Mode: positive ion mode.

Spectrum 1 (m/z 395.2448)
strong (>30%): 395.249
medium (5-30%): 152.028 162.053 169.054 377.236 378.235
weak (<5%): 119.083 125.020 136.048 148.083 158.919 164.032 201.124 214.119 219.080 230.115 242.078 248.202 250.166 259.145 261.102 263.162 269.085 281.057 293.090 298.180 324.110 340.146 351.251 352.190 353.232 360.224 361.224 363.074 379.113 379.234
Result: Precursor loses H2O to 377.236, C2H2O to 353.232. tR 97 s.

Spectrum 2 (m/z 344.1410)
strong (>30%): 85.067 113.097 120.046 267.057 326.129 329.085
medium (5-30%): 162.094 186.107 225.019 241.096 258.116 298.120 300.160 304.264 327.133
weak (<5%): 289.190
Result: Precursor loses H2O to 326.129. Fragments with one fitting formula: 113.097 C7H13O+. tR 109 s.

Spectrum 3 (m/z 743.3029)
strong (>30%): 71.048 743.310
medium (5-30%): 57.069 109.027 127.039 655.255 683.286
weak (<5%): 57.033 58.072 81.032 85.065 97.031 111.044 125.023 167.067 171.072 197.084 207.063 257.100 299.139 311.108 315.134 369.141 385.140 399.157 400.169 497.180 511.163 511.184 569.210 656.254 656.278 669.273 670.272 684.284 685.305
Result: Precursor loses C2H4O2 to 683.286. Fragments with one fitting formula: 57.069 C4H9+. Ranked ion formulas (unconfirmed): C42H47O12+, score 0.29. tR 140 s.

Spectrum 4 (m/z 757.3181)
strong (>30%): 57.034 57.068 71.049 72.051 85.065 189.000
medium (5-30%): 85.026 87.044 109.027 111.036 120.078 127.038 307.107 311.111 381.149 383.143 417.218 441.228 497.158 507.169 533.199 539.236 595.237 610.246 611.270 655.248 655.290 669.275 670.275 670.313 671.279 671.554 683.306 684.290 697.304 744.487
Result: Fragments with one fitting formula: 87.044 C4H7O2+, 57.034 C3H5O+. tR 147 s.

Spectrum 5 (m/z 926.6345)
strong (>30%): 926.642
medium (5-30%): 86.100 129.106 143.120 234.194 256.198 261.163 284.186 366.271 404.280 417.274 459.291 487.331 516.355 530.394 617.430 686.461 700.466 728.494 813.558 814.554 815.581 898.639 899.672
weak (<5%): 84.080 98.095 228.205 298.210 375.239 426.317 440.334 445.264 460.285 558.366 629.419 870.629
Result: Precursor loses CO to 898.639. Fragments with one fitting formula: 98.095 C6H12N+, 84.080 C5H10N+. Possible markers: 84.080 (lysine or pipecolate immonium). tR 125 s.

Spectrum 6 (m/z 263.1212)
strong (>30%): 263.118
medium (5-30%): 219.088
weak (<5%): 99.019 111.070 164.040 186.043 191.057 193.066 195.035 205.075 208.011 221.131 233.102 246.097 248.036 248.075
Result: Ranked ion formulas (unconfirmed): C11H23N2OS2+, score 0.19. tR 84 s.

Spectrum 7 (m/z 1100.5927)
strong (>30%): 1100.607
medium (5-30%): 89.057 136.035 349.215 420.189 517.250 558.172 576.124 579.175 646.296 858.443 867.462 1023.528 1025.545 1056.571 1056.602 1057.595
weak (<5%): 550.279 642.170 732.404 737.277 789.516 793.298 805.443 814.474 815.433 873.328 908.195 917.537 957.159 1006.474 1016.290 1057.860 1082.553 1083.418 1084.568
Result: Precursor loses HNCO to 1057.595, CO2 to 1056.602. tR 110 s.

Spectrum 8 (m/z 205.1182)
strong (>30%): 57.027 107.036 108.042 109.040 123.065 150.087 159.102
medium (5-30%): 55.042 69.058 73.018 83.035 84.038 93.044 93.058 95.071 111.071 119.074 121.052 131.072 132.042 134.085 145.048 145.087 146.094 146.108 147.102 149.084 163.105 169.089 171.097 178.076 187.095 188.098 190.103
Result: Ranked ion formulas (unconfirmed): C8H17N2O4+, score 0.14. tR 93 s.

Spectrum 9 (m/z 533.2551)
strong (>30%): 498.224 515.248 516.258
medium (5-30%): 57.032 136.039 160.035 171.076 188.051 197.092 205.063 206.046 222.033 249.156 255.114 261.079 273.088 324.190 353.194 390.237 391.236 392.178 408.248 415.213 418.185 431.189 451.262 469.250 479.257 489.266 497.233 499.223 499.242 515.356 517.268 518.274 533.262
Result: Precursor loses H2O to 515.248, 2 H2O to 497.233, CO2 to 489.266, C6H12O6 to 353.194. Fragments with one fitting formula: 57.032 C3H5O+. Ranked ion formulas (unconfirmed): C26H37N4O8+, score 0.15; C27H35F2N4O5+, score 0.11. tR 127 s.

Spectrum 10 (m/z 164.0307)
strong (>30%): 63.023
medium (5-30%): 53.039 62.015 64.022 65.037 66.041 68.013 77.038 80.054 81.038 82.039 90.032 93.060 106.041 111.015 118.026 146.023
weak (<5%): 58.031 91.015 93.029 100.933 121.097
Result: Fragments with one fitting formula: 68.013 C3H2NO+, 63.023 C5H3+, 53.039 C4H5+. Ranked ion formulas (unconfirmed): C6H5F3NO+, score 0.23. tR 61 s.

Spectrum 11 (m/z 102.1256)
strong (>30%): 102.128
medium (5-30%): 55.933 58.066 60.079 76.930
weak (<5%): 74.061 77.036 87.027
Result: Precursor loses C3H6 to 60.079. Fragments with one fitting formula: 60.079 C3H10N+. tR 24 s.

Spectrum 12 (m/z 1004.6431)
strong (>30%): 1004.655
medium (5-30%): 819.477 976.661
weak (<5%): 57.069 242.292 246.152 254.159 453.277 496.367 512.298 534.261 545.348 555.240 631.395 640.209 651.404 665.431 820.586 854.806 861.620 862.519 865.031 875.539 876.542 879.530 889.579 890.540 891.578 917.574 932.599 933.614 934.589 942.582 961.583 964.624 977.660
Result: Fragments with one fitting formula: 57.069 C4H9+. tR 152 s.

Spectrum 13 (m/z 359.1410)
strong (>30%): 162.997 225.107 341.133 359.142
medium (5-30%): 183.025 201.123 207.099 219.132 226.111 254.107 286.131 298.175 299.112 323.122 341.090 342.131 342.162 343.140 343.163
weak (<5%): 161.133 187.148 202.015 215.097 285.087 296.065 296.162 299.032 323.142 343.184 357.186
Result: Precursor loses H2O to 341.133, 2 H2O to 323.122. Ranked ion formulas (unconfirmed): C15H23N2O8+, score 0.27. tR 82 s.

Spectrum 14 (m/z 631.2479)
strong (>30%): 57.069 [C4H9+] 71.050 [C4H7O+] 97.028 [C5H5O2+] 145.049 [C6H9O4+] 297.109 436.098 437.099 558.199 613.298 631.256 [C27H44NaO15+ precursor]
medium (5-30%): 57.032 [C3H5O+] 69.036 72.053 81.031 [C3H6NaO+] 82.932 83.050 [C5H7O+] 85.032 89.057 181.081 182.152 201.080 252.086 280.119 287.154 303.085 308.290 436.720 441.131 [C18H26NaO11+] 472.188 480.278 536.286 544.211 557.284 571.237 574.956 614.327
Result: Likely formula C27H44O15 ([M+Na]+, ion C27H44NaO15+). A better scan would help confirm this. (p = 0.84). tR 106 s.
Ranked candidates for C27H44O15 [M+Na]+: CC(O)CC(=O)OC(C)CC(=O)OC(C)CC(=O)OC(C)CC(=O)OC(C)CC(=O)OC(C)CC(=O)OCC(O)CO (in silico) (0.13); CC(O)CC(=O)OC(C)CC(=O)OC(C)CC(=O)OCC(O)COC(=O)CC(C)OC(=O)CC(C)OC(=O)CC(C)O (0.04); not listed (0.83)

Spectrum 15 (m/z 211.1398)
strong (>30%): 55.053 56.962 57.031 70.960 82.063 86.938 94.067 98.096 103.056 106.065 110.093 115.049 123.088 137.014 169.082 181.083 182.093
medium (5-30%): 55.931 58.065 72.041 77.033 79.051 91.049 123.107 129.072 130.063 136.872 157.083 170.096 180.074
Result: Fragments with one fitting formula: 98.096 C6H12N+, 58.065 C3H8N+, 55.053 C4H7+. tR 75 s.

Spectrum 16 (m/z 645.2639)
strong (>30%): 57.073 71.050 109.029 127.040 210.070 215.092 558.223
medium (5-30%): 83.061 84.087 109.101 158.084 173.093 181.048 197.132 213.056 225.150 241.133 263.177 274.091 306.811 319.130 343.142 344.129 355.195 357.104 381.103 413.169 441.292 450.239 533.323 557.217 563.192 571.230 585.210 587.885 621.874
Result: [M+Na]+ of C28H44O15; best candidate, uncertain: CC(O)CC(=O)OC(C)CC(=O)OC(C)CC(=O)OC(C)CC(=O)OC(C)CC(=O)OC(C)CC(=O)OC(C)CC(=O)O. What was isolated is the M+2 isotope of that ion. (p = 0.54). tR 112 s.

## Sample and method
Sample origin: Antarctic bacteria
Instrument: Agilent QTOF
Preparation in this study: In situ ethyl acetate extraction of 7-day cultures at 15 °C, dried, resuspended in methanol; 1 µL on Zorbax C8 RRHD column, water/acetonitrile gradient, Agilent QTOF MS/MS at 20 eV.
Run details: treatment: sodium nitroprusside (SNP)
Project: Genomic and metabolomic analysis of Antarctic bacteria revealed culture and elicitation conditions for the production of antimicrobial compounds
